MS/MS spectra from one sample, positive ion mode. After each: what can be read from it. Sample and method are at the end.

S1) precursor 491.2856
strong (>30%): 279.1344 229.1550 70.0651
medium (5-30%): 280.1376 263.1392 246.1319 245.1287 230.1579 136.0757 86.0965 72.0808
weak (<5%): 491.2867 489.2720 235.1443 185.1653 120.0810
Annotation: Ion C25H39N4O6+, likely [M+H]+ of C25H38N4O6; structure open. A better scan would help confirm this. Confidence 0.92. Retention time: 4.0 min.
Candidates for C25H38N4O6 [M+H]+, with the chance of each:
- tyrosyl-l-valyl-l-prolyl-l-leucine, CC(C)CC(NC(=O)C1CCCN1C(=O)C(NC(=O)C(N)Cc1ccc(O)cc1)C(C)C)C(=O)O, p=0.13
- CCC(C)C(NC(=O)C1CCCN1C(=O)C(NC(=O)C(N)Cc1ccc(O)cc1)C(C)C)C(=O)O (in silico), p=0.04
- not listed, p=0.83
Fragment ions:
- 70.0651: C4H8N+
- 72.0808: C4H10N+
- 86.0965: C5H12N+
- 120.0810: C8H10N+
- 136.0757: C8H10NO+
- 235.1443: C13H19N2O2+
- 245.1287: C14H17N2O2+
- 263.1392: C14H19N2O3+
- 279.1344: C14H19N2O4+
- 491.2867: C25H39N4O6+ (precursor)

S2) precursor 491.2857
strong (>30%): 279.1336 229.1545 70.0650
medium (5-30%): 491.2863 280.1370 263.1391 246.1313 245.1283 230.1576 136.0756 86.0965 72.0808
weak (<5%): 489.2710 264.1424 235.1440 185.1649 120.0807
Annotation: Ion C25H39N4O6+, likely [M+H]+ of C25H38N4O6; structure open. Confidence 0.90. Retention time: 4.0 min.
Candidates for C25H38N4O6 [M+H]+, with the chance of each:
- tyrosyl-l-valyl-l-prolyl-l-leucine, CC(C)CC(NC(=O)C1CCCN1C(=O)C(NC(=O)C(N)Cc1ccc(O)cc1)C(C)C)C(=O)O, p=0.30
- CCC(C)C(NC(=O)C1CCCN1C(=O)C(NC(=O)C(N)Cc1ccc(O)cc1)C(C)C)C(=O)O (in silico), p=0.05
- not listed, p=0.65
Fragment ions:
- 70.0650: C4H8N+
- 72.0808: C4H10N+
- 86.0965: C5H12N+
- 120.0807: C8H10N+
- 136.0756: C8H10NO+
- 235.1440: C13H19N2O2+
- 245.1283: C14H17N2O2+
- 263.1391: C14H19N2O3+
- 279.1336: C14H19N2O4+
- 491.2863: C25H39N4O6+ (precursor)

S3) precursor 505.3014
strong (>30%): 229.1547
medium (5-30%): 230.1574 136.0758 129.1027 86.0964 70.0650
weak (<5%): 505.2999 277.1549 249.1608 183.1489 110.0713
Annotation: Tentatively CCC(C)C(NC(=O)C1CCCN1C(=O)C(NC(=O)C(N)Cc1ccc(O)cc1)C(C)CC)C(=O)O or a related isomer (C26H40N4O6, [M+H]+). Confidence 0.53. Retention time: 4.0 min.
Fragment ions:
- 70.0650: C4H8N+
- 86.0964: C5H12N+
- 129.1027: C6H13N2O+
- 136.0758: C8H10NO+
- 249.1608: C14H21N2O2+
- 505.2999: C26H41N4O6+ (precursor)

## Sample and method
Organism or sample type: Burkholderia
Instrument: impact
Run details: extract: solid-phase extraction; medium: LB; strain: Burkholderia cenocepacia J2315; time: 24 h
Data set: Burkholderia trimethoprim LB
